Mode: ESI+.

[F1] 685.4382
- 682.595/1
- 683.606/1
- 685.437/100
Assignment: Ion formula C42H63NaO4P+; adduct and structure open. Another ion of the same compound would help confirm this. Eluted at 659 s.

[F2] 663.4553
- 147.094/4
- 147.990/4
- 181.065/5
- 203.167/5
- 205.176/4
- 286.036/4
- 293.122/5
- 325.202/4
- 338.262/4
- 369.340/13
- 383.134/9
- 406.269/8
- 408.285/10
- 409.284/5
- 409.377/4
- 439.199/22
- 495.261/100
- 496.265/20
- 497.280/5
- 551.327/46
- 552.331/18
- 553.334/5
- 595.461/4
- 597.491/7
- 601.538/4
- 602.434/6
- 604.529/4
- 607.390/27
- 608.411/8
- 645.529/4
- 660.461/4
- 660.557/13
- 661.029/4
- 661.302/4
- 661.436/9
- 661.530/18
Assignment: Ion formula C42H64O4P+; adduct and structure open. Eluted at 664 s.

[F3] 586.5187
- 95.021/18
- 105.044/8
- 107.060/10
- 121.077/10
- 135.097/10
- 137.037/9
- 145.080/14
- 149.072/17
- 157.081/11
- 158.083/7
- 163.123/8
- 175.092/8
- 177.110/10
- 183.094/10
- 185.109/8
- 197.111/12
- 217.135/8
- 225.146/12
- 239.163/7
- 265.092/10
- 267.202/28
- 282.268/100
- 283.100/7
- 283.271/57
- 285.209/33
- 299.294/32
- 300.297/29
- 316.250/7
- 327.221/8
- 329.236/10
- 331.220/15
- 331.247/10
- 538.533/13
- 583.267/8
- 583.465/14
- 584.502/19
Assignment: By mass alone: 163.123 C10H15N2+. No formula scored well. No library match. Eluted at 668 s.

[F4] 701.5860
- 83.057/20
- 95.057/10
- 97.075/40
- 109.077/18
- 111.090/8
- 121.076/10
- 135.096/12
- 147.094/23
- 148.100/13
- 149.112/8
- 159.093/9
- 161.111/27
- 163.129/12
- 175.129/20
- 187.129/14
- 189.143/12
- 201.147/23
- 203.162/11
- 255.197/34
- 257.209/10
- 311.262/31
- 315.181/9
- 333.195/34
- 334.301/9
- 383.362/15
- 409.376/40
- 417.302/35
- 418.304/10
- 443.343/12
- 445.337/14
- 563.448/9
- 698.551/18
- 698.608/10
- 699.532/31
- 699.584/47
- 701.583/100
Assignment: By mass alone: 109.077 C6H9N2+. No formula scored well. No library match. Eluted at 670 s.

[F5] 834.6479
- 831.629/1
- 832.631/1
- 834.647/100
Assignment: Ion formula probably C47H89NNaO9+. Another ion of the same compound would help confirm this. Eluted at 673 s.

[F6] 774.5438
- 81.041/2
- 83.056/3
- 95.058/3
- 119.061/2
- 120.942/32
- 121.076/3
- 135.095/6
- 145.975/9
- 163.988/67
- 176.971/2
- 184.055/6
- 203.162/3
- 269.219/2
- 307.291/16
- 308.293/8
- 371.248/3
- 389.255/3
- 414.269/6
- 427.245/3
- 445.262/7
- 463.217/24
- 464.219/8
- 611.540/9 [C41H71O3+ (loss of C2H7NNaO4P)]
- 612.542/4
- 633.522/39
- 634.526/12
- 635.528/6
- 651.540/6
- 652.532/2
- 731.500/100 [C41H73NaO7P+ (loss of C2H5N)]
- 732.507/47 [C41H74NaO7P+•]
- 733.504/10
- 771.622/7
- 772.568/7
- 772.614/6
- 774.544/78 [C43H78NNaO7P+ (precursor)]
Assignment: Tentatively the lipid PE O-38:5 (C43H78NO7P, [M+Na]+). Another ion of the same compound would help confirm this. Estimated probability 0.50. Eluted at 725 s.

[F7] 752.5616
- 81.041/3
- 91.026/4
- 93.042/3
- 95.058/4
- 105.044/2
- 107.059/4
- 109.075/3
- 119.061/5
- 121.078/4
- 129.032/3
- 131.063/4
- 133.078/5
- 135.094/4
- 147.095/3
- 157.079/3
- 159.094/2
- 161.112/3
- 171.095/3
- 175.129/3
- 203.163/12
- 269.214/6
- 294.305/10
- 295.308/3
- 307.288/12
- 308.292/3
- 330.269/5
- 349.191/18
- 361.266/100
- 362.269/27
- 363.273/4
- 392.286/30
- 393.289/8
- 466.327/3
- 611.538/10 [C41H71O3+ (loss of C2H8NO4P)]
- 612.541/4
- 752.559/3 [C43H79NO7P+ (precursor)]
Assignment: Tentatively the lipid PE O-38:5 (C43H78NO7P, [M+H]+). A better scan would help confirm this. Estimated probability 0.69. Eluted at 728 s.

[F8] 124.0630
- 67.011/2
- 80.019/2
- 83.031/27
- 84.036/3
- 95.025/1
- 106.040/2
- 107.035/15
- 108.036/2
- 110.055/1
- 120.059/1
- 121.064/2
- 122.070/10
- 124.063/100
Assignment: Neutral losses: NH3 to 107.035. By mass alone: 107.035 C4H3N4+. No formula scored well. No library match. Eluted at 732 s.

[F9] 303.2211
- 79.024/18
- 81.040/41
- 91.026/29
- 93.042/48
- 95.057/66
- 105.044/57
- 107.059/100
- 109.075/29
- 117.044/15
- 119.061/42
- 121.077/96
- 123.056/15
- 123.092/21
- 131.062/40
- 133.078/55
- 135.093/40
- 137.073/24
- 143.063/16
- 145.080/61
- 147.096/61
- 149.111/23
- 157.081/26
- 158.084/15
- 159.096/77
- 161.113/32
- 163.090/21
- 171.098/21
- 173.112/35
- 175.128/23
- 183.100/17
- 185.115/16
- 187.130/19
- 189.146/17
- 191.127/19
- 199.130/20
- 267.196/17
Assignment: No formula scored well. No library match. Eluted at 736 s.

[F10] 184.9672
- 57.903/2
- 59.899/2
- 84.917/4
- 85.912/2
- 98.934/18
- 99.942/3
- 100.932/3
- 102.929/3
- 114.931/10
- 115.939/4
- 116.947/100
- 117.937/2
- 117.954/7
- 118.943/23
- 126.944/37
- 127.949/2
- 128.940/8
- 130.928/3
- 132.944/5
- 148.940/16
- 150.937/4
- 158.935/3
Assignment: Reads as inorganic or metal-containing ion. Estimated probability 0.80. Eluted at 737 s.

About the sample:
Source: Sarcophyton glaucum
Acquired on: maXis
Study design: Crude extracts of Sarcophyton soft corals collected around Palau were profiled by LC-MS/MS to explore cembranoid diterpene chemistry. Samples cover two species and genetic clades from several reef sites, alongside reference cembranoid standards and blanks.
Run details: strain: S. glaucum clade F; method: C18 reverse phase, ESI positive, maXis; material: soft coral crude extract; latitude and longitude as deposited: 7.83 N, 134.52 E; extract: dichloromethane-methanol (1:1)
Project: Sarcophyton coral samples from Palau
Accession: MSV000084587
